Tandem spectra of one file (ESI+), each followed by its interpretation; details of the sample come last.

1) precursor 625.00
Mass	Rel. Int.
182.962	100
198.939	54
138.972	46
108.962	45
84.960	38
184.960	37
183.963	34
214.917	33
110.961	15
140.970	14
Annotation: Likely inorganic or metal-containing ion. It comes off at 0.4 min.

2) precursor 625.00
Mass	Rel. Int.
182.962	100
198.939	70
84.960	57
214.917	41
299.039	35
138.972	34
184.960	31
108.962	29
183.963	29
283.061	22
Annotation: Likely inorganic or metal-containing ion. It comes off at 0.4 min.

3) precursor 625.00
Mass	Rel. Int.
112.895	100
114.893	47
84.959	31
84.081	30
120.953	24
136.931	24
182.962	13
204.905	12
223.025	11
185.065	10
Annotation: Likely inorganic or metal-containing ion. It comes off at 0.4 min.

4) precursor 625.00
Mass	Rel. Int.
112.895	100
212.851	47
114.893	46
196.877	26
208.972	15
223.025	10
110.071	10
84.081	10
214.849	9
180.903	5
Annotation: Likely inorganic or metal-containing ion. A better scan would help confirm this. It comes off at 0.4 min.

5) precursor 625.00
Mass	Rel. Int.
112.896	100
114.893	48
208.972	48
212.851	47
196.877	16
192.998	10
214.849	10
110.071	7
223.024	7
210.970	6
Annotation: Likely inorganic or metal-containing ion. A better scan would help confirm this. It comes off at 0.4 min.

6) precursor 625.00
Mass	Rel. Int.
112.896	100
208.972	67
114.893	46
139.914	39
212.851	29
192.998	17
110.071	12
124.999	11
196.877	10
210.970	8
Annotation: Likely inorganic or metal-containing ion. It comes off at 0.4 min.

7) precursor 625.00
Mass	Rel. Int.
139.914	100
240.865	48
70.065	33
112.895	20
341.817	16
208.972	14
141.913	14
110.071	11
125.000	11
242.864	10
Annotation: Likely inorganic or metal-containing ion. It comes off at 0.4 min.

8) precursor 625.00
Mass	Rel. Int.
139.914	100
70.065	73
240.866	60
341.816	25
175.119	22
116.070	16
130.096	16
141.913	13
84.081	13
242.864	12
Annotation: Likely inorganic or metal-containing ion. A better scan would help confirm this. It comes off at 0.4 min.

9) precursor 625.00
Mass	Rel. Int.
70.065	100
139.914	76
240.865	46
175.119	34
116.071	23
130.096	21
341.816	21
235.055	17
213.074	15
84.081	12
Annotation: Likely inorganic or metal-containing ion. A better scan would help confirm this. It comes off at 0.4 min.

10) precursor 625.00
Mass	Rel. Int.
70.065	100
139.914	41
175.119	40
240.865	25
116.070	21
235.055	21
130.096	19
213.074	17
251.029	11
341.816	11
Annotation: Likely inorganic or metal-containing ion. A better scan would help confirm this. It comes off at 0.4 min.

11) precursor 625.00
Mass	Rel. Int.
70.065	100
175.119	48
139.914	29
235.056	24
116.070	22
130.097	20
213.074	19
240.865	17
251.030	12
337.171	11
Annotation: Likely inorganic or metal-containing ion. A better scan would help confirm this. It comes off at 0.4 min.

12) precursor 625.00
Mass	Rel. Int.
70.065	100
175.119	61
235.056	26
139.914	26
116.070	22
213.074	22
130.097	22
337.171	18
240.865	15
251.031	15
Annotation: Likely inorganic or metal-containing ion. A better scan would help confirm this. It comes off at 0.4 min.

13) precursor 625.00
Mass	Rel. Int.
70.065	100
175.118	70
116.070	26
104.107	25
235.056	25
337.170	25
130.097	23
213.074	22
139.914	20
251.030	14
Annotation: Likely inorganic or metal-containing ion. A better scan would help confirm this. It comes off at 0.4 min.

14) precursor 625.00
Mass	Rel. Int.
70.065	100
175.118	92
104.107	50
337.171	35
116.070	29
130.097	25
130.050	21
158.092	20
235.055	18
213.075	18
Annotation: Likely inorganic or metal-containing ion. A better scan would help confirm this. It comes off at 0.5 min.

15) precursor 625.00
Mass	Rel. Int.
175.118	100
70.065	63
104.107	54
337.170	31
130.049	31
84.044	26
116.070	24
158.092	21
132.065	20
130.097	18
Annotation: Likely inorganic or metal-containing ion. A better scan would help confirm this. It comes off at 0.5 min.

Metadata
Source given for the study: cover crops
Run details: setting: hydroponic; material: root exudate; method: UPLC T3 column, positive mode, Q-TOF DIA
Dataset: CoverCrop RootExudates LCMS/MS DIA
Tags: cover crops, root exudates
